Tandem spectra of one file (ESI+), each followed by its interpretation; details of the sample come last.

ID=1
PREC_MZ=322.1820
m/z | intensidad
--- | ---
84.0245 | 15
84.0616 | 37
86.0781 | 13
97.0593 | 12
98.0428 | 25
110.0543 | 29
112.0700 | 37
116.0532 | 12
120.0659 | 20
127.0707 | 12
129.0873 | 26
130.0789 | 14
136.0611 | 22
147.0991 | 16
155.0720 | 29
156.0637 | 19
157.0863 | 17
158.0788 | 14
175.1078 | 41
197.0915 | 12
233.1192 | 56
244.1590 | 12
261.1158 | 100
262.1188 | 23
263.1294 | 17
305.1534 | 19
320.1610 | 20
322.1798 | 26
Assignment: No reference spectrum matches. Formula: undetermined. By mass alone: 120.0659 C4H10NO3+. Retention 1.0 min.

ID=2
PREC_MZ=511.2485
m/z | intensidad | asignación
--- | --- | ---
84.0264 | 5 | 
127.0708 | 100 | 
128.0759 | 8 | 
142.0345 | 5 | C2H8NO6+
155.0678 | 79 | 
156.0762 | 6 | C6H10N3O2+
164.0938 | 10 | C7H10N5+
171.0655 | 14 | 
187.0961 | 44 | C9H15O4+
188.0983 | 5 | 
194.1074 | 5 | 
196.1241 | 5 | 
211.0955 | 5 | C11H15O4+
221.1175 | 6 | C13H17O3+
228.0899 | 7 | 
230.1284 | 14 | C13H16N3O+
244.1216 | 6 | 
268.1222 | 15 | 
278.1398 | 5 | 
295.0930 | 5 | C13H15N2O6+
325.1435 | 9 | 
357.1705 | 25 | 
358.1711 | 6 | 
425.2018 | 5 | C19H29N4O7+
426.2060 | 6 | 
454.2261 | 14 | 
493.2482 | 5 | 
511.2554 | 12 | C22H35N6O8+ (precursor)
Assignment: C22H35N6O8+; most likely C22H34N6O8 as [M+H]+. No structure assigned. This scan alone may not settle the call. Estimated probability 0.72. Retention 1.2 min.
Candidates for C22H34N6O8 [M+H]+, with the chance of each: 40% CC(NC(=O)C1CCCN1C(=O)CNC(=O)C1CC(O)CN1C(=O)C1CCCN1C(=O)CN)C(=O)O; 60% something else

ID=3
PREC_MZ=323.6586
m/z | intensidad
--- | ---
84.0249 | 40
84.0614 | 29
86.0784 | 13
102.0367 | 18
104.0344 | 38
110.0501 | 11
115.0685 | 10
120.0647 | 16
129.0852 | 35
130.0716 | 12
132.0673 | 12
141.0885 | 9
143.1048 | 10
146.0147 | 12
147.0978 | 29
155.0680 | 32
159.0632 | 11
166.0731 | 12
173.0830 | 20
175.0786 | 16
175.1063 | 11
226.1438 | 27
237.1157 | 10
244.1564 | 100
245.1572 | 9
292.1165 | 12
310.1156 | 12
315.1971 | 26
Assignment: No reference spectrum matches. Formula: undetermined. By mass alone: 120.0647 C4H10NO3+, 104.0344 C3H6NO3+. Retention 1.2 min.

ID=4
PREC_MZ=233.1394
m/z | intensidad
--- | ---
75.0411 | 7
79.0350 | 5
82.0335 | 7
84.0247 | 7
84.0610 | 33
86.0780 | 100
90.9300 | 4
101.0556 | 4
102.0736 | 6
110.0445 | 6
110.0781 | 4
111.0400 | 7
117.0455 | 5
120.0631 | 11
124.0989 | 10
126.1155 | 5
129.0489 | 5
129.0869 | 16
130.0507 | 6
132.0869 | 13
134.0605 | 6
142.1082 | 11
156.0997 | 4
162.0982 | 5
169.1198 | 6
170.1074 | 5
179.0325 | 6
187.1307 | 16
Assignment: Tentative composition C12H17N4O+. This ion alone may not settle the call. Some main peaks are unassigned, so the spectrum may be mixed. Retention 1.2 min.

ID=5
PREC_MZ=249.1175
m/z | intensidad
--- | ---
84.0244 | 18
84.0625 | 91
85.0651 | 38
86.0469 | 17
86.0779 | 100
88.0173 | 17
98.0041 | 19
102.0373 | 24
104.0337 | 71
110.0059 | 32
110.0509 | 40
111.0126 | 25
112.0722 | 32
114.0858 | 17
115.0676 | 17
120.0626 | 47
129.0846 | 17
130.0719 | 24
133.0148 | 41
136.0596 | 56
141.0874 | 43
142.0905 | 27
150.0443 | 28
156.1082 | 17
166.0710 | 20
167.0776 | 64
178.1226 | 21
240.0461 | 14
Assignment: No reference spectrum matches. Formula: undetermined. By mass alone: 104.0337 C3H6NO3+. Retention 1.2 min.

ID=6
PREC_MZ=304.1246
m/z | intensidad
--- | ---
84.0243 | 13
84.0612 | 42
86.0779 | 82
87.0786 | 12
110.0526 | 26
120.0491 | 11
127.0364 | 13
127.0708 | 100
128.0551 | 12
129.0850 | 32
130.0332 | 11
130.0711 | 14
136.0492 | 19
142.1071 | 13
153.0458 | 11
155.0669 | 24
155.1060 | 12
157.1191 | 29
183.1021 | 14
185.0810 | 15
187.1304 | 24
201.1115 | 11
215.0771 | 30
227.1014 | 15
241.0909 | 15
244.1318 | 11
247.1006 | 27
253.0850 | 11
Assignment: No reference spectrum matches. Formula: undetermined. Retention 1.2 min.

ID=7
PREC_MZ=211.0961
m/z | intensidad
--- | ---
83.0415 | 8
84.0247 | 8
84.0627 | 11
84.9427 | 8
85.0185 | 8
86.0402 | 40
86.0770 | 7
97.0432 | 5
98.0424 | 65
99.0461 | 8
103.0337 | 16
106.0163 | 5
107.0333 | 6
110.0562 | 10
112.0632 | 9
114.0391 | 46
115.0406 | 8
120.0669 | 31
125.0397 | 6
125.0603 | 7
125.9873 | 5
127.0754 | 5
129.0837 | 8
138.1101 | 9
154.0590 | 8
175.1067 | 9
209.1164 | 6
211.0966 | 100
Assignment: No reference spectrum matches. Formula: undetermined. By mass alone: 125.0603 C7H9O2+, 107.0333 C3H7O4+. Retention 1.3 min.

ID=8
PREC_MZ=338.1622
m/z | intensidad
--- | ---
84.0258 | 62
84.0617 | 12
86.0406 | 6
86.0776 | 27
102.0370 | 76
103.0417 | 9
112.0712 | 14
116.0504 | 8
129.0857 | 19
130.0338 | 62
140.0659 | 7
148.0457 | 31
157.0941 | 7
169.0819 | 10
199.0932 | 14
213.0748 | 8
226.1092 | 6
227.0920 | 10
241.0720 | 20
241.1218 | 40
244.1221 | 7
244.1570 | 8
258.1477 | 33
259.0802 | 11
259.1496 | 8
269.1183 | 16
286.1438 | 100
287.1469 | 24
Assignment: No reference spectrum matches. Formula: undetermined. By mass alone: 116.0504 C8H6N+. Retention 1.3 min.

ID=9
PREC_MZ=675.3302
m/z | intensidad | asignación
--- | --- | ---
112.0709 | 3 | 
152.0419 | 4 | 
155.0672 | 3 | 
227.0921 | 3 | 
241.1185 | 17 | 
244.0832 | 5 | C11H10N5O2+
244.1256 | 4 | C5H18N5O6+
259.0869 | 3 | 
300.1085 | 4 | 
310.1237 | 4 | 
311.1222 | 5 | 
405.2050 | 3 | 
415.1738 | 5 | 
417.1827 | 3 | 
483.2510 | 4 | C16H35N8O9+
520.2639 | 4 | 
528.2748 | 3 | 
529.2587 | 4 | 
546.2820 | 9 | C26H38N6O7+•
547.2951 | 3 | 
548.2958 | 3 | 
589.2657 | 4 | 
590.2652 | 3 | C24H40N5O12+
618.2446 | 4 | 
619.2632 | 3 | 
658.2991 | 17 | 
659.2998 | 5 | 
675.3321 | 100 | C27H47N8O12+ (precursor)
Assignment: C27H47N8O12+; most likely C27H46N8O12 as [M+H]+. No structure assigned. This scan alone may not settle the call. Estimated probability 0.81. Retention 1.3 min.
Candidates for C27H46N8O12 [M+H]+, with the chance of each: 13% CC(C)CC(NC(=O)C(CCC(=O)O)NC(=O)C(N)CCCN=C(N)N)C(=O)NC(CCC(=O)O)C(=O)NC(CCC(=O)O)C(=O)O; 4% CCC(C)C(NC(=O)C(CCC(=O)O)NC(=O)C(N)CCCNC(=N)N)C(=O)NC(CCC(=O)O)C(=O)NC(CCC(=O)O)C(=O)O (in silico); 83% something else

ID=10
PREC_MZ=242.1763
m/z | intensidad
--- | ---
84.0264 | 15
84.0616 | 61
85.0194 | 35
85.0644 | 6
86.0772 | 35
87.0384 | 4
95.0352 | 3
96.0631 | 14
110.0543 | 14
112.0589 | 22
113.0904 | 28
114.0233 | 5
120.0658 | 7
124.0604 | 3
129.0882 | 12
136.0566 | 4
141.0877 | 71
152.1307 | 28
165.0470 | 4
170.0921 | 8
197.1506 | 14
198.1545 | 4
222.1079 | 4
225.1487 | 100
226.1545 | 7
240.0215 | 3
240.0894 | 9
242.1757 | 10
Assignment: Tentative composition C13H24NO3+. Some main peaks are unassigned, so the spectrum may be mixed. Retention 1.3 min.

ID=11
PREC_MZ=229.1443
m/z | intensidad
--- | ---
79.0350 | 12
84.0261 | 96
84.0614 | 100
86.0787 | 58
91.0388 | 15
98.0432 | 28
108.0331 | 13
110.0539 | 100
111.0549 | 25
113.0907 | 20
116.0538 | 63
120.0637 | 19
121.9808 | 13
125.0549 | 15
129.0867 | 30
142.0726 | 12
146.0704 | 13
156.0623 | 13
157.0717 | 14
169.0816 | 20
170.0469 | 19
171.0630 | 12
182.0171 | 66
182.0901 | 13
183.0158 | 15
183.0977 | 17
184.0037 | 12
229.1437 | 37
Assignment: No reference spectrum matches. Formula: undetermined. By mass alone: 146.0704 C8H8N3+, 91.0388 C3H7O3+. Retention 1.3 min.

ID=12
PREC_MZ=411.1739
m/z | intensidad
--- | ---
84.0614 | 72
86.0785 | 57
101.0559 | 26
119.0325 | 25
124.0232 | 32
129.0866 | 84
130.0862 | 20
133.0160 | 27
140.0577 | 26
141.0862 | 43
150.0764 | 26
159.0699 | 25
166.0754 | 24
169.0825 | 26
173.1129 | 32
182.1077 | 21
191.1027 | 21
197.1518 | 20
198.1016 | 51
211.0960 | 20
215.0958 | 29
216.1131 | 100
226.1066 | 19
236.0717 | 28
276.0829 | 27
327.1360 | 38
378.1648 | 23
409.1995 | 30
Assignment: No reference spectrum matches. Formula: undetermined. Retention 1.3 min.

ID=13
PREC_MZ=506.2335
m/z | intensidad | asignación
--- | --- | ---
116.0542 | 56 | 
129.0900 | 21 | 
147.0655 | 24 | C6H11O4+
150.0770 | 27 | C5H12NO4+
164.0952 | 34 | C9H12N2O+•
171.0616 | 24 | C3H11N2O6+
180.0582 | 41 | 
182.0685 | 19 | C8H10N2O3+•
182.1023 | 23 | C6H16NO5+
201.1112 | 19 | C10H17O4+
216.1125 | 61 | C12H14N3O+
225.0831 | 19 | 
225.1166 | 31 | 
253.0827 | 19 | C11H13N2O5+
273.1165 | 22 | 
279.1254 | 100 | C18H17NO2+•
280.1235 | 20 | 
281.1399 | 21 | C15H21O5+
297.0992 | 23 | 
307.1218 | 76 | 
308.1257 | 20 | 
309.1351 | 25 | 
319.1288 | 23 | 
323.1277 | 20 | 
337.1314 | 26 | 
425.1976 | 24 | 
446.1353 | 20 | 
504.2536 | 21 | 
Assignment: Tentative composition C21H36N3O11+. This scan alone may not settle the call. Estimated probability 0.76. Retention 1.4 min.

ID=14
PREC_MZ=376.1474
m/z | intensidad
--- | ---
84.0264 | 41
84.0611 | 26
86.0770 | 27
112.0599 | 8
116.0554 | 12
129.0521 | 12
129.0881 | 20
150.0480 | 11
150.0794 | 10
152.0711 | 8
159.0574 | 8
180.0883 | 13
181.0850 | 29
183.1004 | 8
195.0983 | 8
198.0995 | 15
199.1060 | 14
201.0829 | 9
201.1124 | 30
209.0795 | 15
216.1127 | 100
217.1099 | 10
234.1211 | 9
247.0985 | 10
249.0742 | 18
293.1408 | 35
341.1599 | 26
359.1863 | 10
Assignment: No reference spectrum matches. Formula: undetermined. By mass alone: 152.0711 C8H10NO2+. Retention 1.4 min.

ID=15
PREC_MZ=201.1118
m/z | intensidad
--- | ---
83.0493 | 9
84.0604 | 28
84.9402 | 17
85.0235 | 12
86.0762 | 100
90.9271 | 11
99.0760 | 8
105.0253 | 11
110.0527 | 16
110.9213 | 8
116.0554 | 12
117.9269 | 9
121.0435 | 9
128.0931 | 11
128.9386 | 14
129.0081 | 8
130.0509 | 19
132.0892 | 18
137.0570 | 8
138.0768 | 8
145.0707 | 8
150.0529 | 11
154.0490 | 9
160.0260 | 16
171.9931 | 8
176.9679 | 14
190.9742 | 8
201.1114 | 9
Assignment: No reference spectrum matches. Formula: undetermined. By mass alone: 83.0493 C5H7O+. Retention 1.4 min.

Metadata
Mass spectrometer: maXis
Time: 72 h anaerobic incubation
Run type: medium control
Medium: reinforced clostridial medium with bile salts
Extract: methanol
Method: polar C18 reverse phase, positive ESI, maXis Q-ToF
Strain: Lachnospiraceae sp. 2_1_58FAA
Project: Human-associated bacteria cultured with bile acids
Accession: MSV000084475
